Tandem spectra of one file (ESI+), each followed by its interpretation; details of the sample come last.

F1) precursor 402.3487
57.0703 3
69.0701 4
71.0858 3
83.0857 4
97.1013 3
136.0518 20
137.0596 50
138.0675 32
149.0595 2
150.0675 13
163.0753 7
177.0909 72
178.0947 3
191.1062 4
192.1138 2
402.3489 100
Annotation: Ranked ion formulas (unconfirmed): C23H49NO2P+ (97% of fragment height). By mass alone: 83.0857 C6H11+, 69.0701 C5H9+. Retention 6.6 min.

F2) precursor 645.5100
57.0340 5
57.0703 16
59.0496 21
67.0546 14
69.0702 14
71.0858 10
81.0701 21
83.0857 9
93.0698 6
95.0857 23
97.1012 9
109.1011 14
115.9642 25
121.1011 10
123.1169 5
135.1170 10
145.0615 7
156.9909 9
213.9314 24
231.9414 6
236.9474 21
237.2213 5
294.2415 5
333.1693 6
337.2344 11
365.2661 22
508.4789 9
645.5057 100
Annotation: By mass alone: 123.1169 C9H15+, 109.1011 C8H13+, 97.1012 C7H13+, 95.0857 C7H11+, 93.0698 C7H9+, 83.0857 C6H11+, 81.0701 C6H9+, 71.0858 C5H11+, 69.0702 C5H9+, 67.0546 C5H7+, 59.0496 C3H7O+, 57.0703 C4H9+, 57.0340 C3H5O+. Retention 6.6 min.

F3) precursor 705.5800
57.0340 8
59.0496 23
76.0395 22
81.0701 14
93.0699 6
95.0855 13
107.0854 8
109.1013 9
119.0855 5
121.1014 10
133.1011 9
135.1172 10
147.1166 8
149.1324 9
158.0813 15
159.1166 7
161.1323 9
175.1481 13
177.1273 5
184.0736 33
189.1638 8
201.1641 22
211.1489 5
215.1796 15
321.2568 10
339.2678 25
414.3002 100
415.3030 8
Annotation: By mass alone: 161.1323 C12H17+, 159.1166 C12H15+, 149.1324 C11H17+, 147.1166 C11H15+, 119.0855 C9H11+, 109.1013 C8H13+, 107.0854 C8H11+, 95.0855 C7H11+, 93.0699 C7H9+, 81.0701 C6H9+, 76.0395 C2H6NO2+, 59.0496 C3H7O+, 57.0340 C3H5O+. Retention 6.7 min.

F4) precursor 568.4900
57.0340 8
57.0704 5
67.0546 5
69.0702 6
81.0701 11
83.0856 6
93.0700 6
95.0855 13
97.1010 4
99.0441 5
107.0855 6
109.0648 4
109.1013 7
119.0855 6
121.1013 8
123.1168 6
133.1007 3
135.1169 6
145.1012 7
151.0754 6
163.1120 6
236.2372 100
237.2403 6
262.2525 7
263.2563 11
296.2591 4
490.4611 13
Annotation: Ranked ion formulas (unconfirmed): C34H66NO5+ (91% of fragment height). By mass alone: 145.1012 C11H13+, 123.1168 C9H15+, 119.0855 C9H11+, 109.1013 C8H13+, 107.0855 C8H11+, 95.0855 C7H11+, 93.0700 C7H9+, 83.0856 C6H11+, 81.0701 C6H9+, 69.0702 C5H9+, 67.0546 C5H7+, 57.0340 C3H5O+. Retention 6.7 min.

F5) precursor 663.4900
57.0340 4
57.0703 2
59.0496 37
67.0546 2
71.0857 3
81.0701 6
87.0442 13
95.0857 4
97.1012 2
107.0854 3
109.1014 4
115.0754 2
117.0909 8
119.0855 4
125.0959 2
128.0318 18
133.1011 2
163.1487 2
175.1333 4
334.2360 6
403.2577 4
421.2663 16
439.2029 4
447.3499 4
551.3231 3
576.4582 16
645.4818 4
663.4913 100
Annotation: Tentative composition C36H68N2NaO7+. Confidence 0.66. Retention 6.6 min.
Peak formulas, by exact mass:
  57.0340 C3H5O+
  57.0703 C4H9+
  59.0496 C3H7O+
  67.0546 C5H7+
  71.0857 C5H11+
  81.0701 C6H9+
  87.0442 C4H7O2+
  95.0857 C7H11+
  97.1012 C7H13+
  107.0854 C8H11+
  109.1014 C8H13+
  115.0754 C6H11O2+
  117.0909 C6H13O2+
  119.0855 C9H11+
  125.0959 C8H13O+
  128.0318 C3H7NNaO3+
  163.1487 C12H19+
  175.1333 C9H19O3+
  403.2577 C21H36N2NaO4+
  421.2663 C21H38N2NaO5+
  447.3499 C28H47O4+
  645.4818 C36H66N2NaO6+ loss of H2O
  663.4913 C36H68N2NaO7+ (precursor)
Structure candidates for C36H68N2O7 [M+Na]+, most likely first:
  CC(C)CCCCCCCCCCCC(=O)OC(CCCCCCCCCCC(C)C)CC(=O)NCC(=O)NC(CO)C(=O)O (14%)
  Topostin D (D640), CCCCCCCCCCCCCC(CC(=O)NCC(=O)NC(CO)C(=O)O)OC(=O)CCCCCCCCCCCC(C)C (4%)
  not listed (82%)

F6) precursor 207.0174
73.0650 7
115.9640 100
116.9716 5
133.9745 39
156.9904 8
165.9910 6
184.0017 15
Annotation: Likely inorganic or metal-containing ion. Confidence 0.80. Retention 6.7 min.

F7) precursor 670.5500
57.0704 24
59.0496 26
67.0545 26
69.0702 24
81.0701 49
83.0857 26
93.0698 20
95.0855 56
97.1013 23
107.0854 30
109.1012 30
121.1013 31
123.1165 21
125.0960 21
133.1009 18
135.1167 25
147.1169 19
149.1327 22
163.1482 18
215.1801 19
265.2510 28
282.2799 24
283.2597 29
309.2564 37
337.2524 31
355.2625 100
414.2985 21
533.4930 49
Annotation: By mass alone: 163.1482 C12H19+, 149.1327 C11H17+, 147.1169 C11H15+, 123.1165 C9H15+, 109.1012 C8H13+, 107.0854 C8H11+, 97.1013 C7H13+, 95.0855 C7H11+, 93.0698 C7H9+, 83.0857 C6H11+, 81.0701 C6H9+, 69.0702 C5H9+, 67.0545 C5H7+, 59.0496 C3H7O+, 57.0704 C4H9+. Retention 6.7 min.

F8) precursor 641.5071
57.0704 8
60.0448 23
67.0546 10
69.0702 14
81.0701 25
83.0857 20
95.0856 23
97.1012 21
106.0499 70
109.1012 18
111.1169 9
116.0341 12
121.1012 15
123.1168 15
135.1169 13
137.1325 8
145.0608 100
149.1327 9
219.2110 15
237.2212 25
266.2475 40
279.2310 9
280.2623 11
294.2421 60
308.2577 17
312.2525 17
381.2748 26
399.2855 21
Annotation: C36H69N2O7+; most likely C36H68N2O7 as [M+H]+. No structure assigned. Likely class: Carboxylic acids and derivatives. Confidence 0.98. Retention 6.7 min.
Peak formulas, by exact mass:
  57.0704 C4H9+
  60.0448 C2H6NO+
  67.0546 C5H7+
  69.0702 C5H9+
  81.0701 C6H9+
  83.0857 C6H11+
  95.0856 C7H11+
  97.1012 C7H13+
  106.0499 C3H8NO3+
  109.1012 C8H13+
  111.1169 C8H15+
  116.0341 C4H6NO3+
  123.1168 C9H15+
  137.1325 C10H17+
  145.0608 C5H9N2O3+
  149.1327 C11H17+
  219.2110 C16H27+
  237.2212 C16H29O+
  266.2475 C17H32NO+
  279.2310 C18H31O2+
  280.2623 C18H34NO+
  294.2421 C18H32NO2+
  308.2577 C19H34NO2+
  312.2525 C18H34NO3+
  381.2748 C21H37N2O4+
  399.2855 C21H39N2O5+
Structure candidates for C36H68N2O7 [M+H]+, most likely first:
  CC(C)CCCCCCCCCCCC(=O)OC(CCCCCCCCCCC(C)C)CC(=O)NCC(=O)NC(CO)C(=O)O (10%)
  Topostin D (D640), CCCCCCCCCCCCCC(CC(=O)NCC(=O)NC(CO)C(=O)O)OC(=O)CCCCCCCCCCCC(C)C (8%)
  not listed (82%)

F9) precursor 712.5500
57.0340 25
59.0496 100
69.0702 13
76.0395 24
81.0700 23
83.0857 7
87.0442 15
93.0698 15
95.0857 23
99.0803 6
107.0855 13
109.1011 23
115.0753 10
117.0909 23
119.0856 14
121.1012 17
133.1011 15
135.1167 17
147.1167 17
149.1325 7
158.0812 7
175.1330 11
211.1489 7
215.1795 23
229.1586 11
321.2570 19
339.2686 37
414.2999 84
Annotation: [M+H]+ of C44H73NO6; a weak lead is CCCCCC=CCC=CCCCCCCCC(=O)OC1CCC2(C)C(CCC3C2CC(O)C2(C)C(C(C)CCC(=O)NCC(=O)O)CCC32)C1 or something close to it. Likely class: Steroids and steroid derivatives. Confidence 0.57. Retention 6.7 min.
Peak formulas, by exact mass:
  57.0340 C3H5O+
  59.0496 C3H7O+
  69.0702 C5H9+
  76.0395 C2H6NO2+
  81.0700 C6H9+
  83.0857 C6H11+
  87.0442 C4H7O2+
  93.0698 C7H9+
  95.0857 C7H11+
  99.0803 C6H11O+
  107.0855 C8H11+
  109.1011 C8H13+
  115.0753 C6H11O2+
  117.0909 C6H13O2+
  119.0856 C9H11+
  147.1167 C11H15+
  149.1325 C11H17+
  158.0812 C7H12NO3+
  175.1330 C9H19O3+
  211.1489 C16H19+
  215.1795 C16H23+
  229.1586 C16H21O+
  321.2570 C24H33+
  339.2686 C24H35O+
  414.2999 C26H40NO3+
Structure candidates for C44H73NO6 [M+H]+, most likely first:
  CCCCCC=CCC=CCCCCCCCC(=O)OC1CCC2(C)C(CCC3C2CC(O)C2(C)C(C(C)CCC(=O)NCC(=O)O)CCC32)C1 (57%)
  not listed (43%)

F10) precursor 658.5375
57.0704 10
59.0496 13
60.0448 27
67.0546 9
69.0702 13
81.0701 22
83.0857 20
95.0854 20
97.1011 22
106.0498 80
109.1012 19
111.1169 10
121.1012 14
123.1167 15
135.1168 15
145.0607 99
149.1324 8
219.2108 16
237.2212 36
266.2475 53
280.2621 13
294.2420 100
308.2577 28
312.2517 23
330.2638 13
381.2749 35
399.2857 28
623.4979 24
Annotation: [M+NH4]+ of C36H68N2O7; a weak lead is CCCCCCCCCCCCCCCCCCC(=O)OC(CCCCC)CCCCCC(=O)NCC(=O)NC(CO)C(=O)O or something close to it. Likely class: Carboxylic acids and derivatives. Confidence 0.52. Retention 6.7 min.
Peak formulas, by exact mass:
  57.0704 C4H9+
  59.0496 C3H7O+
  60.0448 C2H6NO+
  67.0546 C5H7+
  69.0702 C5H9+
  81.0701 C6H9+
  83.0857 C6H11+
  95.0854 C7H11+
  97.1011 C7H13+
  106.0498 C3H8NO3+
  109.1012 C8H13+
  111.1169 C8H15+
  123.1167 C9H15+
  145.0607 C5H9N2O3+
  149.1324 C11H17+
  219.2108 C16H27+
  237.2212 C16H29O+
  266.2475 C17H32NO+
  280.2621 C18H34NO+
  294.2420 C18H32NO2+
  308.2577 C19H34NO2+
  312.2517 C18H34NO3+
  330.2638 C18H36NO4+
  399.2857 C21H39N2O5+
  623.4979 C36H67N2O6+ loss of H2O + NH3

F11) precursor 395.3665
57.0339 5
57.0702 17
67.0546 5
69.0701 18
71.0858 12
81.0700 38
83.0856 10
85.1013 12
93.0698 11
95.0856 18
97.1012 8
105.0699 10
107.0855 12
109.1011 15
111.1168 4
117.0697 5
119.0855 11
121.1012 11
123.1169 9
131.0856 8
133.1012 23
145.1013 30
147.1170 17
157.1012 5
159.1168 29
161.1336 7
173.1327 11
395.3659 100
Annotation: C29H47+; most likely C29H50O2 as [M+H-2H2O]+. No structure assigned. Likely class: Steroids and steroid derivatives. Confidence 0.86. Retention 6.7 min.
Peak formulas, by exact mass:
  57.0702 C4H9+
  67.0546 C5H7+
  69.0701 C5H9+
  71.0858 C5H11+
  81.0700 C6H9+
  83.0856 C6H11+
  85.1013 C6H13+
  93.0698 C7H9+
  95.0856 C7H11+
  97.1012 C7H13+
  105.0699 C8H9+
  107.0855 C8H11+
  109.1011 C8H13+
  111.1168 C8H15+
  117.0697 C9H9+
  119.0855 C9H11+
  123.1169 C9H15+
  131.0856 C10H11+
  145.1013 C11H13+
  147.1170 C11H15+
  157.1012 C12H13+
  159.1168 C12H15+
  161.1336 C12H17+
  173.1327 C13H17+
  395.3659 C29H47+ (precursor)

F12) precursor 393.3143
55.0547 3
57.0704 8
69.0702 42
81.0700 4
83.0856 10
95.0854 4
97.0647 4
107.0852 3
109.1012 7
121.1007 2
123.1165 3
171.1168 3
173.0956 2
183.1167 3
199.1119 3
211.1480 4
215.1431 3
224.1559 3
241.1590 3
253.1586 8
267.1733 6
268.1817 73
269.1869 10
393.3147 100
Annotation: Tentatively Ergosta-4,6,8(14),22-tetraen-3-one, CC(C)C(C)C=CC(C)C1CCC2=C3C=CC4=CC(=O)CCC4(C)C3CCC21C (C28H40O, [M+H]+). Confidence 0.68. Retention 6.6 min.
Peak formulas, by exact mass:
  55.0547 C4H7+
  57.0704 C4H9+
  69.0702 C5H9+
  81.0700 C6H9+
  83.0856 C6H11+
  95.0854 C7H11+
  97.0647 C6H9O+
  109.1012 C8H13+
  123.1165 C9H15+
  171.1168 C13H15+
  199.1119 C14H15O+
  211.1480 C16H19+
  241.1590 C17H21O+
  253.1586 C18H21O+
  267.1733 C19H23O+
  268.1817 C19H24O+•
  393.3147 C28H41O+ (precursor)
Structure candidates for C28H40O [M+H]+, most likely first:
  Ergosta-4,6,8(14),22-tetraen-3-one, CC(C)C(C)C=CC(C)C1CCC2=C3C=CC4=CC(=O)CCC4(C)C3CCC21C (68%)
  not listed (32%)

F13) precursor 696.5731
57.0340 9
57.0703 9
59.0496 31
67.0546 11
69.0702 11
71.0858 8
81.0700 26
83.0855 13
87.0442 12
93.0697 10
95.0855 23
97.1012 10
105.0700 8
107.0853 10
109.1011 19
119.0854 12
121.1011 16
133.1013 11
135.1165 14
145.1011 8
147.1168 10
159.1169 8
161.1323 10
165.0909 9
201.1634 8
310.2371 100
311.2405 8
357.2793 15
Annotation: Ranked ion formulas (unconfirmed): C41H78NO7+ (100% of fragment height). By mass alone: 161.1323 C12H17+, 159.1169 C12H15+, 147.1168 C11H15+, 145.1011 C11H13+, 119.0854 C9H11+, 109.1011 C8H13+, 107.0853 C8H11+, 105.0700 C8H9+, 97.1012 C7H13+, 95.0855 C7H11+, 93.0697 C7H9+, 87.0442 C4H7O2+, 83.0855 C6H11+, 81.0700 C6H9+, 71.0858 C5H11+, 69.0702 C5H9+, 67.0546 C5H7+, 59.0496 C3H7O+, 57.0703 C4H9+, 57.0340 C3H5O+. Retention 6.7 min.

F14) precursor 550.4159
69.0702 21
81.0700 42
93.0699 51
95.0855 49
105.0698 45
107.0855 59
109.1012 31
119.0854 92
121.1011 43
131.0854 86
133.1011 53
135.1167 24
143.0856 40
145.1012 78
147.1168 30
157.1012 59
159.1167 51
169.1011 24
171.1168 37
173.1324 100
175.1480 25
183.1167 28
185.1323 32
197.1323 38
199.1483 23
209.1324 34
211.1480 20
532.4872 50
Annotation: By mass alone: 173.1324 C13H17+, 171.1168 C13H15+, 169.1011 C13H13+, 159.1167 C12H15+, 157.1012 C12H13+, 147.1168 C11H15+, 145.1012 C11H13+, 143.0856 C11H11+, 131.0854 C10H11+, 119.0854 C9H11+, 109.1012 C8H13+, 107.0855 C8H11+, 105.0698 C8H9+, 95.0855 C7H11+, 93.0699 C7H9+, 81.0700 C6H9+, 69.0702 C5H9+. Retention 6.6 min.

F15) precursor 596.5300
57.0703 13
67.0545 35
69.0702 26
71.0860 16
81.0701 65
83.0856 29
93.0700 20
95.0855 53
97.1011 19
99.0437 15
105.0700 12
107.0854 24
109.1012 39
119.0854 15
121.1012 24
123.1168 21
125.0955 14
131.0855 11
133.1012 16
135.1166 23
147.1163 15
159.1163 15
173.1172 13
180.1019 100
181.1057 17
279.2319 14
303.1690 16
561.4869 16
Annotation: By mass alone: 131.0855 C10H11+, 123.1168 C9H15+, 119.0854 C9H11+, 109.1012 C8H13+, 107.0854 C8H11+, 105.0700 C8H9+, 97.1011 C7H13+, 95.0855 C7H11+, 93.0700 C7H9+, 83.0856 C6H11+, 81.0701 C6H9+, 71.0860 C5H11+, 69.0702 C5H9+, 67.0545 C5H7+, 57.0703 C4H9+. Retention 6.7 min.

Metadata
Organism or sample type: Homo sapiens
MS platform: Q Exactive
Extract: ethanol-water (9:1)
Material: feces
Method: C18 positive ESI, Q Exactive
Clinical group: healthy
Dataset: Amerindians UrbanizationGradient
MassIVE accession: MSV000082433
